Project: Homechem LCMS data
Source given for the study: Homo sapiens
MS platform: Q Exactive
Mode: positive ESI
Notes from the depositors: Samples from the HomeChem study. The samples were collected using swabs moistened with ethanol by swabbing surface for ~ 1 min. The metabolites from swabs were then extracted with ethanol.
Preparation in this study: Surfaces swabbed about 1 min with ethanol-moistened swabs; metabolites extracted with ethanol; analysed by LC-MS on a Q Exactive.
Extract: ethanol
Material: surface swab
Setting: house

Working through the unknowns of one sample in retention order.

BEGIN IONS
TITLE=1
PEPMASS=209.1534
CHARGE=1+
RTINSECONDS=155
93.070 32 C7H9+
99.044 48 C5H7O2+
107.085 34 C8H11+
109.065 25 C7H9O+
121.101 26 C9H13+ (C4H8O2 lost)
123.080 92 C8H11O+ (C5H10O lost)
133.101 50 C10H13+ (C3H8O2 lost)
149.060 35
149.096 29 C10H13O+ (C3H8O lost)
151.112 100 C10H15O+ (C3H6O lost)
173.132 28 C13H17+ (2 H2O lost)
177.054 55
191.143 29 C13H19O+ (H2O lost)
209.153 63 precursor
END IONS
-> Ion C13H21O2+, likely [M+H]+ of C13H20O2; structure open.
Candidates for C13H20O2 [M+H]+, with the chance of each: 0.22 CC(=O)C=CC12OC1(C)CCCC2(C)C; 0.09 3,5,5-trimethyl-4-(3-oxobutyl)cyclohex-2-en-1-one, CC(=O)CCC1C(C)=CC(=O)CC1(C)C; 0.69 other

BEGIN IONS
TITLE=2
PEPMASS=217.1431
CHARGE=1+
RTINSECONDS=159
79.054 43 C6H7+
81.070 21 C6H9+
83.049 6 C5H7O+
83.086 36 C6H11+
97.101 100 C7H13+
101.096 3
107.085 38 C8H11+
125.096 56
143.106 6 C8H15O2+ (C3H6O2 lost)
217.143 100 precursor
END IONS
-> Tentatively the lipid MG 8:0;O (C11H22O5, [M+H-H2O]+).

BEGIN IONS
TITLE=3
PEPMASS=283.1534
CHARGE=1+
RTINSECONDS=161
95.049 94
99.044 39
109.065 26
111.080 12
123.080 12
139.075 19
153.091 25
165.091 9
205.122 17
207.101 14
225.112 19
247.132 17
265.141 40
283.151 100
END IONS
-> Precursor loses 2 H2O to 247.132. By mass alone: 109.065 C7H9O+, 99.044 C5H7O2+, 95.049 C6H7O+.

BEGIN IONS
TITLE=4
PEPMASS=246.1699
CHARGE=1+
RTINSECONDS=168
87.044 48 C4H7O2+
95.085 27 C7H11+
121.084 9
123.080 15 C8H11O+
125.059 36 C7H9O2+
154.123 12 C9H16NO+ (C3H8O3 lost)
165.127 17 C11H17O+ (CH7NO3 lost)
172.133 15 C9H18NO2+ (C3H6O2 lost)
183.137 12 C11H19O2+ (CH5NO2 lost)
186.148 11 C10H20NO2+ (C2H4O2 lost)
187.132 13 C10H19O3+ (C2H5NO lost)
193.122 57 C12H17O2+ (2 H2O + NH3 lost)
211.133 100 C12H19O3+ (H2O + NH3 lost)
246.171 8 precursor
END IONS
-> Ion C12H24NO4+, likely [M+NH4]+ of C12H20O4; structure open.

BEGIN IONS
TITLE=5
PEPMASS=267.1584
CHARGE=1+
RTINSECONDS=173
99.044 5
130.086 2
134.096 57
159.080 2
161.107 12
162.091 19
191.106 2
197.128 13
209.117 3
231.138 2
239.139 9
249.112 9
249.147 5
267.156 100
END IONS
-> By mass alone: 161.107 C10H13N2+, 134.096 C9H12N+, 99.044 C5H7O2+.

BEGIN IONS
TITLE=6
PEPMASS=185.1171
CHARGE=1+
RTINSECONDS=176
81.034 35 C5H5O+
93.070 40 C7H9+ (C3H8O3 lost)
97.065 43 C6H9O+ (C4H8O2 lost)
107.085 42 C8H11+ (C2H6O3 lost)
111.080 46 C7H11O+ (C3H6O2 lost)
121.101 36 C9H13+ (CH2O2 + H2O lost)
125.060 40 C7H9O2+ (C3H8O lost)
125.096 53
126.031 100
139.039 53
139.112 54 C9H15O+ (CH2O2 lost)
153.055 63
167.107 36 C10H15O2+ (H2O lost)
185.116 32 precursor
END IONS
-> Ion C10H17O3+, likely [M+H]+ of C10H16O3; structure open.

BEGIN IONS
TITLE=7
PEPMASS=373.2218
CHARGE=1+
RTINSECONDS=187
81.070 10 C6H9+
95.085 23 C7H11+
107.086 25 C8H11+
109.101 72 C8H13+
119.086 32 C9H11+
121.101 11 C9H13+
133.101 16 C10H13+
135.116 100 C10H15+
137.096 20 C9H13O+
151.112 10 C10H15O+
151.148 15 C11H19+
175.148 51 C13H19+
193.158 59 C13H21O+
211.169 43 C13H23O2+
END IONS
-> Ion C19H33O7+, likely [M+H]+ of C19H32O7; structure open.
Candidates for C19H32O7 [M+H]+, with the chance of each: 0.12 CC1=CC(=O)CC(C)(C)C1CCC(C)OC1OC(CO)C(O)C(O)C1O; 0.88 other

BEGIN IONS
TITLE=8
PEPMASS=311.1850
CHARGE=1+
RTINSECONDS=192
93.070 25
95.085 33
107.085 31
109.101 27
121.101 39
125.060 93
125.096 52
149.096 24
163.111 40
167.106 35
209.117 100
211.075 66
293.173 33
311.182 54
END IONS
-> Probably not a sample metabolite as such: calcium adduct ion, CaC11H31N2O5+.

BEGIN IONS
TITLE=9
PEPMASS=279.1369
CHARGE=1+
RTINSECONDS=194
93.070 9 C7H9+
95.085 9 C7H11+
107.049 26 C7H7O+
109.065 13 C7H9O+
123.080 10 C8H11O+
133.064 11 C9H9O+
135.080 15
185.096 19 C13H13O+ (C6H6O lost)
211.075 10 C14H11O2+ (C5H8 lost)
223.075 23 C15H11O2+ (C4H8 lost)
237.091 41 C16H13O2+ (C3H6 lost)
251.108 10
261.127 37 C19H17O+ (H2O lost)
279.136 100 precursor
END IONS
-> Best ion formula, uncertain: C19H19O2+. This scan alone may not settle the call.
Candidates, with the chance of each: 0.21 Oc1ccc2cc1Oc1ccc(cc1)CCC=CC=CC2 as [M+H]+; 0.03 Oc1ccc2cc1Oc1ccc(cc1)CCC=CC(O)CC2 as [M+H-H2O]+; 0.76 other

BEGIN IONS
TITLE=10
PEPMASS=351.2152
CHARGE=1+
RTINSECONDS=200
93.070 2 C7H9+
99.044 3 C5H7O2+
107.085 2 C8H11+
109.065 2 C7H9O+
123.080 3 C8H11O+
135.080 2
145.101 2 C11H13+
149.096 2 C10H13O+
167.068 2 C7H12NaO3+
207.135 3 C11H20NaO2+
315.195 2
333.167 2
333.204 12 C18H30NaO4+ (H2O lost)
351.215 100 precursor
END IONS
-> Ion C18H32NaO5+, likely [M+Na]+ of C18H32O5; structure open. This scan alone may not settle the call.

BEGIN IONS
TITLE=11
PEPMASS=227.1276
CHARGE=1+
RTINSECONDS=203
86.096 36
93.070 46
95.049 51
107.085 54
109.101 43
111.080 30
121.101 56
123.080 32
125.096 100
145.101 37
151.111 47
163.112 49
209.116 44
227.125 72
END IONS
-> Precursor loses CH2O2 + H2O to 163.112. By mass alone: 163.112 C11H15O+, 121.101 C9H13+, 109.101 C8H13+, 107.085 C8H11+, 95.049 C6H7O+, 93.070 C7H9+, 86.096 C5H12N+.

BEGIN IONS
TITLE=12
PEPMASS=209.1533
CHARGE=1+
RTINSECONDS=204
93.070 64 C7H9+
99.044 85 C5H7O2+
107.085 57 C8H11+
109.065 68 C7H9O+
121.065 67 C8H9O+ (C5H12O lost)
123.080 48 C8H11O+ (C5H10O lost)
133.101 67 C10H13+ (C3H8O2 lost)
145.101 72 C11H13+ (C2H8O2 lost)
149.060 59
149.096 47 C10H13O+ (C3H8O lost)
151.111 100 C10H15O+ (C3H6O lost)
163.111 67 C11H15O+ (C2H6O lost)
191.106 71
209.153 64 precursor
END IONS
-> Ion C13H21O2+, likely [M+H]+ of C13H20O2; structure open.

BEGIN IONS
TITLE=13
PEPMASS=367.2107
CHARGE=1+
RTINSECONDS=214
93.070 11 C7H9+
95.049 10 C6H7O+
95.085 9 C7H11+
99.044 28 C5H7O2+
107.085 10 C8H11+
109.065 12 C7H9O+
111.080 10 C7H11O+
123.080 15 C8H11O+
125.096 13
139.076 9 C8H11O2+
165.090 13 C10H13O2+
331.189 9
349.198 23 C18H30NaO5+ (H2O lost)
367.209 100 precursor
END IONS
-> Best ion formula, uncertain: C18H32NaO6+.

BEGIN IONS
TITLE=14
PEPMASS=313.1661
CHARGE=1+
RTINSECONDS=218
79.054 23 C6H7+
83.085 24 C6H11+
85.028 22 C4H5O2+
97.065 48 C6H9O+
97.101 82 C7H13+
107.085 27 C8H11+
125.060 70 C7H9O2+
125.096 100
141.091 21 C8H13O2+
169.086 58 C9H13O3+
189.112 78 C9H17O4+
249.148 22 C15H21O3+ (CH2O2 + H2O lost)
295.154 47 C16H23O5+ (H2O lost)
313.164 37 precursor
END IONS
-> Best ion formula, uncertain: C16H25O6+.

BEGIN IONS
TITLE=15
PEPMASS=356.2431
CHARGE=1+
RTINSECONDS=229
79.054 13 C6H7+
81.070 12 C6H9+
85.028 22 C4H5O2+
93.070 23 C7H9+
95.085 6 C7H11+
97.065 8 C6H9O+
107.085 21 C8H11+
109.101 11 C8H13+
135.117 61 C10H15+
144.102 7 C7H14NO2+
153.127 19 C10H17O+
213.075 7 C10H13O5+
297.169 5 C16H25O5+ (C3H9N lost)
356.243 100 precursor
END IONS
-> Ion C19H34NO5+, likely [M+H]+ of C19H33NO5; structure open.

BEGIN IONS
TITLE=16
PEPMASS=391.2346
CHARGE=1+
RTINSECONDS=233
83.086 100 C6H11+
97.101 55 C7H13+
107.085 47 C8H11+
111.080 52 C7H11O+
125.096 73
149.023 48 C8H5O3+
157.086 33 C8H13O3+
175.096 73 C8H15O4+
189.112 26 C9H17O4+
213.111 35 C11H17O4+
217.143 41 C11H21O4+
231.122 43 C11H19O5+
245.137 29 C12H21O5+
373.228 42
END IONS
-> Best ion formula, uncertain: C19H35O8+.

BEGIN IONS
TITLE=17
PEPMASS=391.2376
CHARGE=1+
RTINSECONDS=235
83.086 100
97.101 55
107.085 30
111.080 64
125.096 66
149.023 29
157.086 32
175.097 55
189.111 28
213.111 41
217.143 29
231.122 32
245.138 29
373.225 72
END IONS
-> By mass alone: 157.086 C8H13O3+, 111.080 C7H11O+, 107.085 C8H11+, 97.101 C7H13+, 83.086 C6H11+.

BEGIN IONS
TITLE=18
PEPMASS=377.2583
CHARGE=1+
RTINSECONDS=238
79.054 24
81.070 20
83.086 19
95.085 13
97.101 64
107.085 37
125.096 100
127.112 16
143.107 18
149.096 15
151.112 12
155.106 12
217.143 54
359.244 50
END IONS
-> By mass alone: 151.112 C10H15O+, 149.096 C10H13O+, 143.107 C8H15O2+, 127.112 C8H15O+, 107.085 C8H11+, 97.101 C7H13+, 95.085 C7H11+, 83.086 C6H11+, 81.070 C6H9+, 79.054 C6H7+.

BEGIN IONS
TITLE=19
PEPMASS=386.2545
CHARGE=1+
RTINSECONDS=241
85.028 18 C4H5O2+
93.070 18 C7H9+
95.085 26 C7H11+
99.044 38 C5H7O2+
123.080 24 C8H11O+
125.096 23
167.107 26 C10H15O2+
183.101 26 C10H15O3+
195.101 23 C11H15O3+
209.116 32
293.174 30 C17H25O4+ (C3H11NO2 lost)
315.195 28 C20H27O3+ (H9NO3 lost)
333.206 48 C20H29O4+ (2 H2O + NH3 lost)
351.216 100 C20H31O5+ (H2O + NH3 lost)
END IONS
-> Best ion formula, uncertain: C20H36NO6+.

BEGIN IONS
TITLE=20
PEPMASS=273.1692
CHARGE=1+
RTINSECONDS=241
79.054 11 C6H7+
81.070 8 C6H9+
83.086 19 C6H11+
93.070 8 C7H9+
97.101 81 C7H13+
107.085 34 C8H11+
109.101 6 C8H13+
125.096 100
135.080 20
153.091 15 C9H13O2+
171.101 16 C9H15O3+
189.112 30 C9H17O4+ (C5H8O lost)
217.143 22 C11H21O4+ (C3H4O lost)
273.169 29 precursor
END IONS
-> Ion C14H25O5+, likely [M+H]+ of C14H24O5; structure open.

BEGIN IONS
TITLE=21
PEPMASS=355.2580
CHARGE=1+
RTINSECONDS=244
81.070 22 C6H9+
93.070 19 C7H9+
95.085 17 C7H11+
126.128 41 C8H16N+
140.143 23 C9H18N+
163.112 34 C11H15O+
169.134 20 C9H17N2O+
177.127 44 C12H17O+
180.138 35 C11H18NO+
194.154 22 C12H20NO+
198.148 80 C11H20NO2+
212.164 30 C12H22NO2+
294.242 21 C18H32NO2+ (CH3NO2 lost)
355.259 100 precursor
END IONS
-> Best ion formula, uncertain: C19H35N2O4+. This ion alone may not settle the call.

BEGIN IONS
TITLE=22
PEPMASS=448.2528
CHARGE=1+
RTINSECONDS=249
81.070 9 C6H9+
95.085 10 C7H11+
97.101 15 C7H13+
123.080 38 C8H11O+
125.096 25
141.091 7 C8H13O2+
151.075 8 C9H11O2+
171.101 6 C9H15O3+
187.096 11 C9H15O4+
189.112 25 C9H17O4+
227.127 100 C12H19O4+
243.122 12 C12H19O5+
245.138 18 C12H21O5+
413.216 48 C21H33O8+ (H2O + NH3 lost)
END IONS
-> Best ion formula, uncertain: C21H38NO9+.

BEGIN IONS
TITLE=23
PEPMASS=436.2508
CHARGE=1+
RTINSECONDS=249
83.086 37 C6H11+
97.101 43 C7H13+
111.080 27 C7H11O+
125.096 53
189.112 35 C9H17O4+
189.163 23 C14H21+
213.111 69 C11H17O4+
227.127 61 C12H19O4+
231.122 27 C11H19O5+
241.144 24 C13H21O4+
245.137 26 C12H21O5+
383.206 22 C20H31O7+ (2 H2O + NH3 lost)
401.216 100 C20H33O8+ (H2O + NH3 lost)
418.263 35
END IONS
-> Best ion formula, uncertain: C20H38NO9+.

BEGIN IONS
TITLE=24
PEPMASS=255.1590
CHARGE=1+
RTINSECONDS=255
81.070 67 C6H9+
93.070 56 C7H9+
95.085 65 C7H11+
107.085 57 C8H11+
121.101 59 C9H13+
131.085 48 C10H11+
135.116 55 C10H15+
145.101 100 C11H13+
147.117 77 C11H15+
159.117 97 C12H15+ (C2H8O4 lost)
173.132 83 C13H17+ (CH6O4 lost)
185.132 47
199.148 98
214.120 58
END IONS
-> Best ion formula, uncertain: C14H23O4+.

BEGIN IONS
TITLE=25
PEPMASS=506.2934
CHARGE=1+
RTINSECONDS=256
79.054 23 C6H7+
97.101 39 C7H13+
107.085 24 C8H11+
121.101 25 C9H13+
125.096 50
135.117 22 C10H15+
163.112 35 C11H15O+
173.096 23 C12H13O+
189.112 28 C9H17O4+
227.127 100 C12H19O4+
245.139 48 C12H21O5+
265.143 55 C15H21O4+
283.154 33 C15H23O5+
471.258 42 C24H39O9+ (H2O + NH3 lost)
END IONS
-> Ion C24H44NO10+, likely [M+NH4]+ of C24H40O10; structure open.

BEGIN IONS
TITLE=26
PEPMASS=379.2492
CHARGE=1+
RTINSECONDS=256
81.070 41 C6H9+
107.086 55 C8H11+
109.065 47 C7H9O+
111.080 43 C7H11O+
119.086 44 C9H11+
125.096 56
127.111 53 C8H15O+
133.101 44 C10H13+
149.096 49 C10H13O+
153.091 64 C9H13O2+
163.112 41 C11H15O+
209.116 59 C12H17O3+
361.237 59 C22H33O4+ (H2O lost)
379.247 100 precursor
END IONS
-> Ion C22H35O5+, likely [M+H]+ of C22H34O5; structure open.

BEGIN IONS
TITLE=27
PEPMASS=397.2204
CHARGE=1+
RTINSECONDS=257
79.054 15 C6H7+
81.070 11 C6H9+
83.086 20 C6H11+
97.101 79 C7H13+
107.085 26 C8H11+
109.101 10 C8H13+
125.096 100
135.080 13
153.091 15 C9H13O2+
171.101 19 C9H15O3+
189.112 72 C9H17O4+
227.127 36 C12H19O4+
245.138 21 C12H21O5+
397.221 63 precursor
END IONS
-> Best ion formula, uncertain: C21H33O7+. This ion alone may not settle the call.

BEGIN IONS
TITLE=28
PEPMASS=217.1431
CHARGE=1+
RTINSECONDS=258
79.054 21 C6H7+
81.070 19 C6H9+
83.085 36 C6H11+
97.101 98 C7H13+
105.070 14 C8H9+
107.085 52 C8H11+
119.085 12 C9H11+ (C2H10O4 lost)
125.096 100
133.101 14 C10H13+ (CH8O4 lost)
135.080 26
153.090 16 C9H13O2+ (C2H8O2 lost)
157.101 12
159.116 26
217.143 35 precursor
END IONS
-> Tentatively the lipid MG 8:0;O (C11H22O5, [M+H-H2O]+).

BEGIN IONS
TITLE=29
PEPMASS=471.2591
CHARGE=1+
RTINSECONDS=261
97.101 69 C7H13+
107.085 34 C8H11+
121.101 85 C9H13+
125.096 84
139.111 43 C9H15O+
163.111 53 C11H15O+
189.112 41 C9H17O4+
227.059 35
227.127 96 C12H19O4+
245.069 100
245.138 77 C12H21O5+
263.080 50
301.095 63
471.257 83 precursor
END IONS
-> Ion C24H39O9+, likely [M+H]+ of C24H38O9; structure open.
